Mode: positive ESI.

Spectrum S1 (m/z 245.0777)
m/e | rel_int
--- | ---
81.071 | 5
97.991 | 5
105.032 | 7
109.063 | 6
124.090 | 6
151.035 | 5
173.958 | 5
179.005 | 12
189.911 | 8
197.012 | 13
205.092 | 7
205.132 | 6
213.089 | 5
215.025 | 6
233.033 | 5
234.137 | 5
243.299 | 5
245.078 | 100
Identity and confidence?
Tentative composition C12H14NaO4+. A better scan would help confirm this. RT = 270 s

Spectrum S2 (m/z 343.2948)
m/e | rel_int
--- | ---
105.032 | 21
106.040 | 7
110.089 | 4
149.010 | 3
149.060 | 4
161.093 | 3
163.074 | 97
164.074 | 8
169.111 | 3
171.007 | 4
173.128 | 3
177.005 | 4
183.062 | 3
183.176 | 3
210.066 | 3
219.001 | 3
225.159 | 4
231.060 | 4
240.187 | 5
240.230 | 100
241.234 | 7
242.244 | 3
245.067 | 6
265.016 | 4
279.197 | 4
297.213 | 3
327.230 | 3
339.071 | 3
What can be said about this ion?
Tentative composition C19H39N2O3+. A better scan would help confirm this. RT = 271 s.
Fragment ions: 163.074 = C10H11O2+ loss of C9H28N2O; 240.230 = C15H30NO+ loss of C4H9NO2

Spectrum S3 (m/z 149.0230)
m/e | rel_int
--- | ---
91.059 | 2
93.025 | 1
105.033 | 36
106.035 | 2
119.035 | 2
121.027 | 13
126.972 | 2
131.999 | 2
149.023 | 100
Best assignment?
Composition C8H5O3+; not identified further. A better scan would help confirm this. RT = 272 s.
Fragment ions: 105.033 = C7H5O+ loss of CO2; 149.023 = C8H5O3+ (precursor)

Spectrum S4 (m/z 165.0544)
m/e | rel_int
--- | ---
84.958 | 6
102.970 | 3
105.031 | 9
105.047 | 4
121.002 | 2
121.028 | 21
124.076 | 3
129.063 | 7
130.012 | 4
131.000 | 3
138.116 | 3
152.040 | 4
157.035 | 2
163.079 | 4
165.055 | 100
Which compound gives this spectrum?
Composition C9H9O3+; not identified further. A better scan would help confirm this. RT = 273 s

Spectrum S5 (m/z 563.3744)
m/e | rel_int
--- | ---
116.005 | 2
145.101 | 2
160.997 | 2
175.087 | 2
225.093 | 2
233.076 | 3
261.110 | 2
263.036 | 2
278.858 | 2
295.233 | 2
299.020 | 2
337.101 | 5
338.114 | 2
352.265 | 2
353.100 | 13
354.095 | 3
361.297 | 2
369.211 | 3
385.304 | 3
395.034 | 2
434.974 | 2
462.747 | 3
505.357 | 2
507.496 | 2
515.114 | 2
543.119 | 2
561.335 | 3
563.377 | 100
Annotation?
Tentative composition C27H56NaO10+. Another ion of the same compound would help confirm this. RT = 274 s

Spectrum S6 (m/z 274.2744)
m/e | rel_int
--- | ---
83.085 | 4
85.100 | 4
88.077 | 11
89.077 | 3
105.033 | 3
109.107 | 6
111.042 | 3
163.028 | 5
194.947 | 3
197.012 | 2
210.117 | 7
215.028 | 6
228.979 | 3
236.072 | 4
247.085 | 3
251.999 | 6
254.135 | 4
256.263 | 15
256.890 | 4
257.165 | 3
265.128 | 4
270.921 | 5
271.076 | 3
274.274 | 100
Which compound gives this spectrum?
Composition C16H36NO2+; not identified further. RT = 274 s

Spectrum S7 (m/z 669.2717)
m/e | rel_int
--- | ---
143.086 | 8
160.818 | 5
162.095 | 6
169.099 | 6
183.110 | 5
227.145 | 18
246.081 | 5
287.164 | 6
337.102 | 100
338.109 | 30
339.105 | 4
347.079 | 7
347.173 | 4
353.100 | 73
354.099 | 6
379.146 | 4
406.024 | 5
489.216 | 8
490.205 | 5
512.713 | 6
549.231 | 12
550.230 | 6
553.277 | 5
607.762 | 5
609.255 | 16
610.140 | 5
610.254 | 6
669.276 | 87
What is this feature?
Tentative composition C30H46NaO15+. A better scan would help confirm this. RT = 275 s.
Fragment ions: 287.164 = C18H23O3+; 338.109 = C27H14+•; 489.216 = C19H37O14+ loss of C11H9NaO; 609.255 = C30H41O13+ loss of H5NaO2; 669.276 = C30H46NaO15+ (precursor)

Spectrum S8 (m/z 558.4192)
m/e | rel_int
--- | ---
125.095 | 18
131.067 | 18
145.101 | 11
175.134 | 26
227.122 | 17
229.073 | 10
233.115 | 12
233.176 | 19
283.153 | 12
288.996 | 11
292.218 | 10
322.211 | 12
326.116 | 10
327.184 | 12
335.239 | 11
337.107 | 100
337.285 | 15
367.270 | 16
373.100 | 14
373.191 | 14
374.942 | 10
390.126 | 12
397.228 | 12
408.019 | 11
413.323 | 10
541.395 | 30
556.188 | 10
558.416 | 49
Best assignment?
Tentative composition C27H60NO10+. A better scan would help confirm this. Much of the strong signal is not assigned to this ion. RT = 276 s

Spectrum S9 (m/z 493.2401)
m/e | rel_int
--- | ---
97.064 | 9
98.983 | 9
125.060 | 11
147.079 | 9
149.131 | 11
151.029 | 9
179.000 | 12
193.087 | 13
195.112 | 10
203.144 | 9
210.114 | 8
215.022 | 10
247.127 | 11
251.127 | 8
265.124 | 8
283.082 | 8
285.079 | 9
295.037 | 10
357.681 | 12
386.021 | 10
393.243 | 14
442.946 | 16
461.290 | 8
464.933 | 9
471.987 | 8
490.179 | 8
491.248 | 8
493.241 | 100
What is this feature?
Tentative composition C24H38NaO9+. Another ion of the same compound would help confirm this. RT = 277 s

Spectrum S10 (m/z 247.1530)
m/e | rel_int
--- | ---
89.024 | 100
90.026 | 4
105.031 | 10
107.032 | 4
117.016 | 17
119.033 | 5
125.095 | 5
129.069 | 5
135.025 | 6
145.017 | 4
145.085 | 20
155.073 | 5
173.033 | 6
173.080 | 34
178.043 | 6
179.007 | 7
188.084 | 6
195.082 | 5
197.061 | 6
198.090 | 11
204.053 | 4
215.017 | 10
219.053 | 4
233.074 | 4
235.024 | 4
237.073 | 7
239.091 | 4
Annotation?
Tentative composition C12H23O5+. A better scan would help confirm this. RT = 283 s.
Fragment ions: 89.024 = C3H5O3+ loss of C9H18O2; 119.033 = C4H7O4+ loss of C8H16O; 125.095 = C8H13O+ loss of C4H10O4; 129.069 = C10H9+ loss of C2H14O5; 145.085 = C7H13O3+ loss of C5H10O2; 173.080 = C8H13O4+ loss of C4H10O
Chance of each structure for C12H22O5 [M+H]+: butyl 2-(2-butoxy-2-oxoethoxy)acetate, CCCCOC(=O)COCC(=O)OCCCC (21%); dibutyl (s)-malate, CCCCOC(=O)CC(O)C(=O)OCCCC (6%); not listed (73%)

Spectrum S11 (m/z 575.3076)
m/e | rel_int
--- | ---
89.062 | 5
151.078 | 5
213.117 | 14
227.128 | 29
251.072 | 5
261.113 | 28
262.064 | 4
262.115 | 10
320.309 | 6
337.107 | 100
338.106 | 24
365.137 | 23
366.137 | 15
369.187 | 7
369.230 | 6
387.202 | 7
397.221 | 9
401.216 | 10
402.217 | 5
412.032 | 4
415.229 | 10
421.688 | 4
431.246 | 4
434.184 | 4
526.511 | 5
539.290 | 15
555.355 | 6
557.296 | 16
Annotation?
Tentative composition C28H47O12+. A better scan would help confirm this. Much of the strong signal is not assigned to this ion. RT = 284 s

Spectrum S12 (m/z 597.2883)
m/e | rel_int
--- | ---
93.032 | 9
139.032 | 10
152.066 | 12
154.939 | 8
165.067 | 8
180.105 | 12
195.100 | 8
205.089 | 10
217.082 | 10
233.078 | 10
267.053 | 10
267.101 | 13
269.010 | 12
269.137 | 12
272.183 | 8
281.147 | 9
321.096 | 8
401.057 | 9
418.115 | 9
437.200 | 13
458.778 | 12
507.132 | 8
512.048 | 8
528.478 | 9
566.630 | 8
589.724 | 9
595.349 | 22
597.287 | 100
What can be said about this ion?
Composition C28H46NaO12+; not identified further. Another ion of the same compound would help confirm this. RT = 284 s

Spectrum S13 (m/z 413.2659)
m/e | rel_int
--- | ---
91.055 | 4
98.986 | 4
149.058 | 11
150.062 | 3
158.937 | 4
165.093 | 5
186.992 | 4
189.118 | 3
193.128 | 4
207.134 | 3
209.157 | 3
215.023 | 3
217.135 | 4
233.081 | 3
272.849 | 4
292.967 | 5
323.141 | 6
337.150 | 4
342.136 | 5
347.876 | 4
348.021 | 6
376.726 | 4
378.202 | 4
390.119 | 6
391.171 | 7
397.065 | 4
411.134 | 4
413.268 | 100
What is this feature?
Tentative composition C24H38NaO4+. A better scan would help confirm this. RT = 285 s

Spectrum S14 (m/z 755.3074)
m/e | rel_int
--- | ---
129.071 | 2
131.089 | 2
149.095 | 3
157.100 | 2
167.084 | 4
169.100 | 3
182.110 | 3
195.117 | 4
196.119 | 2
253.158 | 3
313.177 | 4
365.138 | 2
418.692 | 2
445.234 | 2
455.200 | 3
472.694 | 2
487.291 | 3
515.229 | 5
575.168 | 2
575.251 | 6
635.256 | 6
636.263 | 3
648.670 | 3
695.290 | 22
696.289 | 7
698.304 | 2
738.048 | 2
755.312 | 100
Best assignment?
Tentative composition C34H52NaO17+. RT = 288 s.
Fragment ions: 149.095 = C10H13O+; 157.100 = C12H13+; 169.100 = C13H13+; 182.110 = C14H14+•; 195.117 = C15H15+; 253.158 = C18H21O+; 313.177 = C18H26NaO3+; 365.138 = C22H21O5+; 487.291 = C25H43O9+; 515.229 = C19H40NaO14+; 635.256 = C28H43O16+ loss of C6H9NaO; 755.312 = C34H52NaO17+ (precursor)

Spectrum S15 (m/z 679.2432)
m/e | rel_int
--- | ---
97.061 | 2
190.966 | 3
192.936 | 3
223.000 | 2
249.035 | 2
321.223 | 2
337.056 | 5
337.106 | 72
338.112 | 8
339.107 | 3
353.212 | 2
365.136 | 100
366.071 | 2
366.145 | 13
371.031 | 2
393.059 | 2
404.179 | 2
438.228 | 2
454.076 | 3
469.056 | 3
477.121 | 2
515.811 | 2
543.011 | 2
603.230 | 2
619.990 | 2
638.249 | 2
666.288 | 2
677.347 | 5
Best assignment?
Tentative composition C35H35N8O5S+. A better scan would help confirm this. RT = 290 s.
Chance of each structure for C35H34N8O5S [M+H]+: [C-]#[N+]C(=Cc1cc2c(s1)-c1ccc(N(C)CCOC(=O)NCc3ccc(COc4nc(N)nc5nc[nH]c45)cc3)cc1C2(C)C)C(=O)OC (16%); COC(=O)C(C#N)=Cc1cc2c(s1)-c1ccc(N(C)CCOC(=O)NCc3ccc(COc4nc(N)nc5nc[nH]c45)cc3)cc1C2(C)C (8%); not listed (76%)

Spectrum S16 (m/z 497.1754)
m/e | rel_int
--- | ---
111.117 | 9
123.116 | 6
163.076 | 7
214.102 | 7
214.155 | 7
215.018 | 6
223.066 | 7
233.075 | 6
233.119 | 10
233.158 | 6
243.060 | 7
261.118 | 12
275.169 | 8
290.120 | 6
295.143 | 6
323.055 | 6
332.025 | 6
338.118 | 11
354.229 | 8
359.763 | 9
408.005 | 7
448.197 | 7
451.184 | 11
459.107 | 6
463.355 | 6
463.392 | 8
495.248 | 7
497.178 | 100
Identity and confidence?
Tentative composition C25H30NaO9+. A better scan would help confirm this. RT = 291 s

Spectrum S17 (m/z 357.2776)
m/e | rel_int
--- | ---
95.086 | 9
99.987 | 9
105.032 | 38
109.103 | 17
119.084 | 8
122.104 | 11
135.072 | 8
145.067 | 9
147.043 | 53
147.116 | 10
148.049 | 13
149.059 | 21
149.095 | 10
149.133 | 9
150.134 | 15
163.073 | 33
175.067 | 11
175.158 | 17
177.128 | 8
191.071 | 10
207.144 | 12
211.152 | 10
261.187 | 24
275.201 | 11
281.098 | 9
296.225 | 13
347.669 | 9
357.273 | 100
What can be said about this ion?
By mass alone: 149.133 C11H17+, 147.116 C11H15+, 95.086 C7H11+. RT = 293 s

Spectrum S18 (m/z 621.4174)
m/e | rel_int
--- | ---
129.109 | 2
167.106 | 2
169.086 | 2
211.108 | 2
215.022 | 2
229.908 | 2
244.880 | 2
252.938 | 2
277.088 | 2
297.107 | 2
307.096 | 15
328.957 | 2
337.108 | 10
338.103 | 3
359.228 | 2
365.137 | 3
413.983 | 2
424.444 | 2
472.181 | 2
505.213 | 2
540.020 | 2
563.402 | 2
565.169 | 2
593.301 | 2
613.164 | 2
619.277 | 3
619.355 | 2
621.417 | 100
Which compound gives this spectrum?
Composition C30H62NaO11+; not identified further. Another ion of the same compound would help confirm this. RT = 294 s

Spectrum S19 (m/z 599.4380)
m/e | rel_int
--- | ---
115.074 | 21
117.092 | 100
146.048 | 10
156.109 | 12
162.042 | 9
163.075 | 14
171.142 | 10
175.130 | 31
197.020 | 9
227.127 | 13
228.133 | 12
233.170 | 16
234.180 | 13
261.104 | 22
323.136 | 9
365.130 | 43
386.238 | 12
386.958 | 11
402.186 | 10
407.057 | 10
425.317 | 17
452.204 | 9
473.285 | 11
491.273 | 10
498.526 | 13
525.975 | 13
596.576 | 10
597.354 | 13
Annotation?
Tentative composition C30H63O11+. Much of the strong signal is not assigned to this ion. RT = 294 s

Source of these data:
Organism: Homo sapiens
Mass spectrometer: maXis
This injection: material: feces
Dataset: Danone fermentation study
